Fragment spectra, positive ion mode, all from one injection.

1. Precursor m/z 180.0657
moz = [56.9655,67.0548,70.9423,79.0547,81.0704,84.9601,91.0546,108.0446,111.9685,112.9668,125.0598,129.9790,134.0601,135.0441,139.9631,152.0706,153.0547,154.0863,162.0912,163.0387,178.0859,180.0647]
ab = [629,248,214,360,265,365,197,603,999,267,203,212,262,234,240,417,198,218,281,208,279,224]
Ion formula probably C9H10NO3+. A better scan would help confirm this. It comes off at 384 s.

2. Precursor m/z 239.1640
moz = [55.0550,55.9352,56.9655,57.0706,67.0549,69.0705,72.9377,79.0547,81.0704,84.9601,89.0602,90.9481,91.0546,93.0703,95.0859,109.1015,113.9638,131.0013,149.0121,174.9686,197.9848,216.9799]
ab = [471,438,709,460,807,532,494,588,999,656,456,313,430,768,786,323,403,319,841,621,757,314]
Fragments with one fitting formula: 109.1015 C8H13+, 95.0859 C7H11+, 93.0703 C7H9+, 91.0546 C7H7+, 89.0602 C4H9O2+, 81.0704 C6H9+, 79.0547 C6H7+, 69.0705 C5H9+, 67.0549 C5H7+, 57.0706 C4H9+, 55.0550 C4H7+. Often a marker: 91.0546 (benzyl or tropylium), 89.0602 (polyethylene glycol unit); isomers are possible. Formula: undetermined. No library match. It comes off at 370 s.

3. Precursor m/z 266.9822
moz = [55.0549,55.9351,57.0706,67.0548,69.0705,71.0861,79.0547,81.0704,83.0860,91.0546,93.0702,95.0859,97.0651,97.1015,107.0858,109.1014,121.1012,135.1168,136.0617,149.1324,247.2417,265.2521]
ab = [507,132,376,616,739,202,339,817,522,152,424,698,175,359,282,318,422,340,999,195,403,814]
Fragments with one fitting formula: 57.0706 C4H9+, 55.0549 C4H7+. Formula: undetermined. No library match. It comes off at 408 s.

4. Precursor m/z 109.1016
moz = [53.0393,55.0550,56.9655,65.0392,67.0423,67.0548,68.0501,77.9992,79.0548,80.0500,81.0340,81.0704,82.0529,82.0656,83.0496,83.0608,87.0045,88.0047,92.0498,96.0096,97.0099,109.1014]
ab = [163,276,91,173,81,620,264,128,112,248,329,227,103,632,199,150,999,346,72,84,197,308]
Composition C8H13+; not identified further. May be an in-source fragment. Much of the strong signal is not assigned to this ion. It comes off at 423 s.

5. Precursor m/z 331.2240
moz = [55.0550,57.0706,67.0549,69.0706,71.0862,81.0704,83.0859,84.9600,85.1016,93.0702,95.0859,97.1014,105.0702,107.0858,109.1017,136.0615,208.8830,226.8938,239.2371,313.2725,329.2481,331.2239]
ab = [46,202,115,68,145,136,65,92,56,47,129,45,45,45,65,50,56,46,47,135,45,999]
ion = ["C4H7+","C4H9+","C5H7+","C5H9+","C5H11+","C6H9+","C6H11+","","C6H13+","C7H9+","C7H11+","C7H13+","C8H9+","C8H11+","C8H13+","","","","C16H31O+ (loss of C3HNaO2)","","","C19H32NaO3+ precursor"]
Ion formula probably C19H32NaO3+. (p = 0.64). It comes off at 377 s.

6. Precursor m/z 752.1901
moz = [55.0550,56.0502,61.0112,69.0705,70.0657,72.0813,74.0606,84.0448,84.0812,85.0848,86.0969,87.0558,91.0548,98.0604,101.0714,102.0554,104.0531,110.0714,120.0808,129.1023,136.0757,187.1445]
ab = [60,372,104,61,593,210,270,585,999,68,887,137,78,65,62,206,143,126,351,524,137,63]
Fragments with one fitting formula: 120.0808 C8H10N+, 110.0714 C5H8N3+, 102.0554 C4H8NO2+, 101.0714 C4H9N2O+, 98.0604 C5H8NO+, 91.0548 C7H7+, 87.0558 C3H7N2O+, 86.0969 C5H12N+, 84.0812 C5H10N+, 84.0448 C4H6NO+, 74.0606 C3H8NO+, 72.0813 C4H10N+, 70.0657 C4H8N+, 69.0705 C5H9+, 56.0502 C3H6N+, 55.0550 C4H7+. Often a marker: 120.0808 (phenylalanine immonium), 86.0969 (leucine or isoleucine immonium), 84.0812 (lysine or pipecolate immonium); isomers are possible. Formula: undetermined. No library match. It comes off at 371 s.

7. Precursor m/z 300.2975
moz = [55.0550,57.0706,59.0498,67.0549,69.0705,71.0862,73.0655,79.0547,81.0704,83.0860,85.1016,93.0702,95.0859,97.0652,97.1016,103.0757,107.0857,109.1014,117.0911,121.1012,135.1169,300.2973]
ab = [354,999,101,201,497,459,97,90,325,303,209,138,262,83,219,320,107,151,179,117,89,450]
Likely formula C19H38O2 ([M+H]+, ion C19H39O2+). What was isolated is the M+1 isotope of that ion. (p = 0.81). It comes off at 419 s.

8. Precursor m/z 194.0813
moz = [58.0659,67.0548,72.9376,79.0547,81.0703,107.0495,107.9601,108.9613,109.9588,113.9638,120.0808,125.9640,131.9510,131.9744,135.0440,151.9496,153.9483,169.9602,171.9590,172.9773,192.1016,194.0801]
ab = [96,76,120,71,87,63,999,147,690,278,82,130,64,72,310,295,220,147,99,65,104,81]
Ion formula probably C10H12NO3+. This ion alone may not settle the call. Much of the strong signal is not assigned to this ion. It comes off at 379 s.

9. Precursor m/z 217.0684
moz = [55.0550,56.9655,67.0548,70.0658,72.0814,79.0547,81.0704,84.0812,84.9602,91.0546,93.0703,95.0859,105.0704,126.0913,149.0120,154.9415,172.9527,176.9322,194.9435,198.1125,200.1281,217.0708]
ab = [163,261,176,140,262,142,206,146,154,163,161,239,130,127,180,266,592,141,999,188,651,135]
Fragments with one fitting formula: 105.0704 C8H9+, 93.0703 C7H9+, 91.0546 C7H7+, 79.0547 C6H7+, 70.0658 C4H8N+, 67.0548 C5H7+, 55.0550 C4H7+. Often a marker: 91.0546 (benzyl or tropylium); isomers are possible. Formula: undetermined. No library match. It comes off at 432 s.

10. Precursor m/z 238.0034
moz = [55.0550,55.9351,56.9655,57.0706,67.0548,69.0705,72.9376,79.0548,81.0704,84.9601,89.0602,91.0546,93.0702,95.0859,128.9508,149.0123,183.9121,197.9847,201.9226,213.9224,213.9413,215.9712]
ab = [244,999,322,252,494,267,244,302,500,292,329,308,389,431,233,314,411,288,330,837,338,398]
Likely inorganic or metal-containing ion. (p = 0.80). It comes off at 378 s.

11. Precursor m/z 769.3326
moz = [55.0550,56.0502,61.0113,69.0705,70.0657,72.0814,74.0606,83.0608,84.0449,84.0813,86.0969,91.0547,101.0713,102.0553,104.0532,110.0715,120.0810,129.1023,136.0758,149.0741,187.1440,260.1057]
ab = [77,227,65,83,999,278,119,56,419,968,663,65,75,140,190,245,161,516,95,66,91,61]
Fragments with one fitting formula: 120.0810 C8H10N+, 110.0715 C5H8N3+, 102.0553 C4H8NO2+, 101.0713 C4H9N2O+, 91.0547 C7H7+, 86.0969 C5H12N+, 84.0813 C5H10N+, 84.0449 C4H6NO+, 83.0608 C4H7N2+, 74.0606 C3H8NO+, 72.0814 C4H10N+, 70.0657 C4H8N+, 69.0705 C5H9+, 56.0502 C3H6N+, 55.0550 C4H7+. Often a marker: 120.0810 (phenylalanine immonium), 110.0715 (histidine immonium), 86.0969 (leucine or isoleucine immonium); isomers are possible. Formula: undetermined. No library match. It comes off at 371 s.

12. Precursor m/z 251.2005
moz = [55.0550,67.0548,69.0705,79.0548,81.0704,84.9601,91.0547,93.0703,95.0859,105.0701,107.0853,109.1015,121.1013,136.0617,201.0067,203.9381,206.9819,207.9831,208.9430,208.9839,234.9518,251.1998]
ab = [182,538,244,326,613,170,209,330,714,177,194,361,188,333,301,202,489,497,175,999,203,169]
ion = ["C4H7+ (loss of C12H20O2)","C5H7+ (loss of C11H20O2)","C5H9+ (loss of C11H18O2)","C6H7+ (loss of C10H20O2)","C6H9+ (loss of C10H18O2)","","C7H7+ (loss of C9H20O2)","C7H9+ (loss of C9H18O2)","C7H11+ (loss of C9H16O2)","C8H9+ (loss of C8H18O2)","C8H11+ (loss of C8H16O2)","C8H13+ (loss of C8H14O2)","","","","","","","","","","C16H27O2+ precursor"]
Composition C16H27O2+; not identified further. (p = 0.99). It comes off at 426 s.

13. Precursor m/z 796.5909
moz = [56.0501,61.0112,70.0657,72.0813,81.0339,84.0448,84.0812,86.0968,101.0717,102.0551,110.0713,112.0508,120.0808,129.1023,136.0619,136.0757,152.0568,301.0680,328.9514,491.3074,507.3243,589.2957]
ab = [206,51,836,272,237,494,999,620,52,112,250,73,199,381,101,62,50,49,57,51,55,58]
Fragments with one fitting formula: 136.0619 C5H6N5+, 120.0808 C8H10N+, 112.0508 C4H6N3O+, 110.0713 C5H8N3+, 102.0551 C4H8NO2+, 101.0717 C4H9N2O+, 86.0968 C5H12N+, 84.0812 C5H10N+, 84.0448 C4H6NO+, 81.0339 C5H5O+, 72.0813 C4H10N+, 70.0657 C4H8N+, 56.0501 C3H6N+. Often a marker: 120.0808 (phenylalanine immonium), 110.0713 (histidine immonium), 86.0968 (leucine or isoleucine immonium); isomers are possible. Formula: undetermined. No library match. It comes off at 374 s.

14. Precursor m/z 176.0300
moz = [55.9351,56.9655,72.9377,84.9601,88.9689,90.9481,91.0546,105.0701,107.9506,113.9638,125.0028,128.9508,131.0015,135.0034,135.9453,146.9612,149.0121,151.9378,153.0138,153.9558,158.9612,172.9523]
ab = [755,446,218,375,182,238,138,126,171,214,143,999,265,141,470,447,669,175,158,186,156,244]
Formula: undetermined. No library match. It comes off at 394 s.

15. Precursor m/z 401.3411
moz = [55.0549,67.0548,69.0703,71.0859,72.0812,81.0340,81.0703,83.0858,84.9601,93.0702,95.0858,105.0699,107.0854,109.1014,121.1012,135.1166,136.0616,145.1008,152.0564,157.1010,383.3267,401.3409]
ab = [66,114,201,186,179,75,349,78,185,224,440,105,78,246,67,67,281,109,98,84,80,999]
ion = ["C4H7+","C5H7+","C5H9+","C5H11+","","C5H5O+","C6H9+","C6H11+","","C7H9+","C7H11+","C8H9+","C8H11+","C8H13+","","C10H15+","","C11H13+","","C12H13+","","C27H45O2+ precursor"]
Likely formula C27H44O2 ([M+H]+, ion C27H45O2+). (p = 0.82). It comes off at 381 s.
Ranked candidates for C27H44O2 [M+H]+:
- 7-Oxocholesterol, CC(C)CCCC(C)C1CCC2C3C(=O)C=C4CC(O)CCC4(C)C3CCC12C 5%
- alfacalcidol, C=C1C(=CC=C2CCCC3(C)C2CCC3C(C)CCCC(C)C)CC(O)CC1O 4%
- CC(C)CCCC(C)C1CCC2C3C=CC45OC4C(O)CCC5(C)C3CCC12C 3%
- CC(C)CCCC(C)C1CCC2C3C(C=O)=C4CC(O)CCC4(C)C3CCC12C 3%
- other 85%

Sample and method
Sample origin: Mus musculus
Mass spectrometer: Q Exactive Plus
Time: 17 days after infection
Material: oesophagus
Treatment: uninfected, no treatment
Health: healthy
Strain: C3H/HeJ
Method: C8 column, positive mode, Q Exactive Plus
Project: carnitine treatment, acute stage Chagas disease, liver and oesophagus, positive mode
